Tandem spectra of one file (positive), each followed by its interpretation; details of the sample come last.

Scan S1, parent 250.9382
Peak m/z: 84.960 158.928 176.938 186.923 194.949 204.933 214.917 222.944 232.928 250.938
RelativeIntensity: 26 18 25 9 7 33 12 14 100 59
Reads as inorganic or metal-containing ion. Retention 0.8 min.

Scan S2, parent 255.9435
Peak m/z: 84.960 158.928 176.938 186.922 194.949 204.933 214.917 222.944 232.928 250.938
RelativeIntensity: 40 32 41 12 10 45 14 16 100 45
Reads as inorganic or metal-containing ion. Retention 0.8 min.

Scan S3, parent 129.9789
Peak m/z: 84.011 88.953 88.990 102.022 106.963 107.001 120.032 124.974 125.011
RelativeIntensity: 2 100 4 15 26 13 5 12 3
Likely nickel adduct ion: NiC3H6NO+. Retention 0.8 min.

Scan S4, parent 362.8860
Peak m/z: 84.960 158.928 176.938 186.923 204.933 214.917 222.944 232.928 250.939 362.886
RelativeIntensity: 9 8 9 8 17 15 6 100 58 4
Reads as inorganic or metal-containing ion. Retention 0.8 min.

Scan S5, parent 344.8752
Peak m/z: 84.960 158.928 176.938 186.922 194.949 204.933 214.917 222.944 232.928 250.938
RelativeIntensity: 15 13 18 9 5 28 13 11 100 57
Reads as inorganic or metal-containing ion. Retention 0.8 min.

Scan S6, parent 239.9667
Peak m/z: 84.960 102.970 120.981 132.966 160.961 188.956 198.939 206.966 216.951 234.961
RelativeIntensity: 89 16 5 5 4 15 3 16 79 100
Reads as inorganic or metal-containing ion. Retention 0.8 min.

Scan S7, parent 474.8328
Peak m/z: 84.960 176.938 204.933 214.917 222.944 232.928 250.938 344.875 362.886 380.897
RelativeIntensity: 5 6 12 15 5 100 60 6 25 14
Reads as inorganic or metal-containing ion. Retention 0.8 min.

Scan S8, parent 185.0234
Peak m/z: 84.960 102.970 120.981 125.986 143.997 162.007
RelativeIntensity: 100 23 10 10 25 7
Likely calcium adduct ion: CaC5H9N2O3+. Retention 0.8 min.

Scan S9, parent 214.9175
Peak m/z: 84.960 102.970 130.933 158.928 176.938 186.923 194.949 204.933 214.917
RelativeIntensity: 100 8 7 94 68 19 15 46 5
Reads as inorganic or metal-containing ion. Retention 0.8 min.

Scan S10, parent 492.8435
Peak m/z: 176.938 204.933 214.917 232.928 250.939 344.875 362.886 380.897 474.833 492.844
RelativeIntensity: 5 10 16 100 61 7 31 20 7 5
Reads as inorganic or metal-containing ion. Retention 0.8 min.

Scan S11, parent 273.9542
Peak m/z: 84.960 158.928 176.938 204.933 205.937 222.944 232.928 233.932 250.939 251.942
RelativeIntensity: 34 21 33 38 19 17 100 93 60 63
Reads as inorganic or metal-containing ion. Retention 0.8 min.

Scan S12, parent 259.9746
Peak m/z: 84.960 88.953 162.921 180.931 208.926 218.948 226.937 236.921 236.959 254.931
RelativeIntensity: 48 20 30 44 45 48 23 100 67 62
Reads as inorganic or metal-containing ion. Retention 0.9 min.

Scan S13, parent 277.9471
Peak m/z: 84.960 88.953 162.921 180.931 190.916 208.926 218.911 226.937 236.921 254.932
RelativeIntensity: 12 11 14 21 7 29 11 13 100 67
Reads as inorganic or metal-containing ion. Retention 0.9 min.

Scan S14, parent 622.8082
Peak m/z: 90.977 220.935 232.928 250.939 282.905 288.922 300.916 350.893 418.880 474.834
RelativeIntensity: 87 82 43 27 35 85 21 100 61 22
Reads as inorganic or metal-containing ion. Retention 0.9 min.

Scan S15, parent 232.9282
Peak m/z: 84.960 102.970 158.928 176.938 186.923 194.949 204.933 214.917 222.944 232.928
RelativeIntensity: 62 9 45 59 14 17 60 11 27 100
Reads as inorganic or metal-containing ion. Retention 0.9 min.

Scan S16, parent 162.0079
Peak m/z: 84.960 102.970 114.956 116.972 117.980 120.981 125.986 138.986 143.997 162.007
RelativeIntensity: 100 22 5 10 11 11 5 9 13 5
Reads as inorganic or metal-containing ion. Retention 0.9 min.

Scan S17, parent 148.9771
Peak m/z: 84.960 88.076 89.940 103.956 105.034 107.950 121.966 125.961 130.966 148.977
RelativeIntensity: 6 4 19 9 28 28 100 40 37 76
Reads as inorganic or metal-containing ion. Retention 1.0 min.

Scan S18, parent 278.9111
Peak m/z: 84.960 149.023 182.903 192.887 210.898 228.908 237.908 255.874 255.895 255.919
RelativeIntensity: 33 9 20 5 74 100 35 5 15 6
Reads as inorganic or metal-containing ion. Retention 1.0 min.

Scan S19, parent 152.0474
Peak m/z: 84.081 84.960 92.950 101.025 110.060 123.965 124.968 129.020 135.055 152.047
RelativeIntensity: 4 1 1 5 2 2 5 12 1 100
Tentative composition C6H11KNO+. Another ion of the same compound would help confirm this. Retention 1.0 min.

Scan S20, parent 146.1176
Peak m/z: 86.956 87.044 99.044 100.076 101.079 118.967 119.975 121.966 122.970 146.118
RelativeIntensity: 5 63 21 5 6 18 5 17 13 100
Composition C7H16NO2+; not identified further. Retention 1.0 min.

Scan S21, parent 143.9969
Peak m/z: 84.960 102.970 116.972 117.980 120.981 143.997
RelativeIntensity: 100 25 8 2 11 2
Reads as inorganic or metal-containing ion. Retention 1.0 min.

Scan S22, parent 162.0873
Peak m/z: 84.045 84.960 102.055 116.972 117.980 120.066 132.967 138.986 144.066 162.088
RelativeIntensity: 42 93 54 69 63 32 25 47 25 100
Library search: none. No confident formula. Fragments with one fitting formula: 120.066 C4H10NO3+, 102.055 C4H8NO2+, 84.045 C4H6NO+. Possible markers: 84.045 (glutamate or glutamine fragment). Retention 1.0 min.

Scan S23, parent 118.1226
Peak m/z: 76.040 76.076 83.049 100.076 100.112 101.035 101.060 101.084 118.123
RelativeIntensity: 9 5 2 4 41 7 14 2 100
[M+H]+ of C6H15NO; a weak lead is 3-(propylamino)propan-1-ol, CCCNCCCO or something close to it. Class: Organonitrogen compounds. Retention 1.0 min.
Peak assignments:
118.123 = C6H16NO+ precursor
100.112 = C6H14N+
76.076 = C3H10NO+
Possible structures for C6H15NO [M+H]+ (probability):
N,N-Diethylethanolamine, CCN(CC)CCO (0.22)
3-(propylamino)propan-1-ol, CCCNCCCO (0.06)
none of these (0.72)

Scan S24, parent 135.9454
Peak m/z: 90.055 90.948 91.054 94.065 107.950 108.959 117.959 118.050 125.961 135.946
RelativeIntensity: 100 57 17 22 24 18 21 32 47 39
Reads as inorganic or metal-containing ion. Retention 1.0 min.

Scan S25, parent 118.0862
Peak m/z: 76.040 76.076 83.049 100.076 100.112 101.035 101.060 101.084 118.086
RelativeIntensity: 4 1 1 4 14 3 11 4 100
Composition C5H12NO2+; not identified further. Retention 1.0 min.
Peak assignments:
118.086 = C5H12NO2+ precursor
101.060 = C5H9O2+
100.076 = C5H10NO+
83.049 = C5H7O+
76.076 = C3H10NO+
76.040 = C2H6NO2+

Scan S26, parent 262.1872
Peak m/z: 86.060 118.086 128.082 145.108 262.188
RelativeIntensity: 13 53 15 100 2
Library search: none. No confident formula. Fragments with one fitting formula: 86.060 C4H8NO+. Retention 1.1 min.

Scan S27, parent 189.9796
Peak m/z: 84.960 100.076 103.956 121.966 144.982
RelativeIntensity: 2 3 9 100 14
Reads as inorganic or metal-containing ion. Retention 1.1 min.

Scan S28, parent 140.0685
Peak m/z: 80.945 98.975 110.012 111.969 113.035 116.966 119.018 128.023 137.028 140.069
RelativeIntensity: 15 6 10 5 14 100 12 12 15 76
Reads as inorganic or metal-containing ion. A better scan would help confirm this. Retention 1.1 min.

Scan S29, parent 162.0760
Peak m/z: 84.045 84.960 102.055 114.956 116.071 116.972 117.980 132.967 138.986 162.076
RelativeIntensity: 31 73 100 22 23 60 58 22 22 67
Likely formula C6H11NO4 ([M+H]+, ion C6H12NO4+). Retention 1.1 min.

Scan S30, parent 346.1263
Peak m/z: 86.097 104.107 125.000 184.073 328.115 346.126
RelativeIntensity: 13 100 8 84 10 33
Likely formula C11H24NO9P ([M+H]+, ion C11H25NO9P+). Class: Organooxygen compounds. Retention 1.1 min.
Peak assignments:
346.126 = C11H25NO9P+ precursor
328.115 = C11H23NO8P+
184.073 = C5H15NO4P+
125.000 = C2H6O4P+
104.107 = C5H14NO+
86.097 = C5H12N+
